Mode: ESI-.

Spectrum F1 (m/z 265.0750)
15-100%: 57.9318	59.0141 [C2H3O2-]	62.0154	94.9971 [C5H3S-]
Ion formula probably C10H17O6S-. A better scan would help confirm this. tR 9.7 min. CE 77.

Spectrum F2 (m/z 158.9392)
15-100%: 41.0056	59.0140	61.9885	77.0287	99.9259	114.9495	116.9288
Likely inorganic or metal-containing ion. tR 9.7 min. CE 77.

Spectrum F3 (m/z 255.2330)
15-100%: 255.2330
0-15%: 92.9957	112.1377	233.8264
Ion formula probably C16H31O2-. tR 9.7 min. CE 77.

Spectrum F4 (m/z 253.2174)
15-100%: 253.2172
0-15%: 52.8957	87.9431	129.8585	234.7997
Composition C16H29O2-; not identified further. tR 9.7 min. CE 77.

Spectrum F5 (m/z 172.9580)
15-100%: 76.9703 [CHO2S-]	154.9474 [C2H3O4S2-]
0-15%: 42.0063	59.0827	70.9646	103.1134	136.9374 [C2HO3S2-]
Ion formula probably C2H5O5S2-. A better scan would help confirm this. tR 9.7 min. CE 77.

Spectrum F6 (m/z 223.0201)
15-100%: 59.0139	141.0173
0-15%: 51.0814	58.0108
Reads as salt cluster ion (C6H9O6Na2-). A better scan would help confirm this. tR 9.7 min. CE 77.

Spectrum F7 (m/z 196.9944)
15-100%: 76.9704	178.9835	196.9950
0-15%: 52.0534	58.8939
Likely inorganic or metal-containing ion. A better scan would help confirm this. tR 9.7 min. CE 77.

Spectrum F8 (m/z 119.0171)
15-100%: 60.9753 [CHOS-]	76.9702 [CHO2S-]	119.0171 [precursor]
0-15%: 59.9675	68.8870	73.0743	101.0065 [C4H5OS-]
Ion formula probably C4H7O2S-. Class: Sulfonyls. The spectrum may be mixed. tR 9.7 min. CE 77.

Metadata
Organism: Escherichia coli
Acquired on: Thermo Orbitrap Exploris 240
This injection: time: 2 h; dose: 4x MIC; material: bacterial cell pellet; strain: clinical isolate
Title: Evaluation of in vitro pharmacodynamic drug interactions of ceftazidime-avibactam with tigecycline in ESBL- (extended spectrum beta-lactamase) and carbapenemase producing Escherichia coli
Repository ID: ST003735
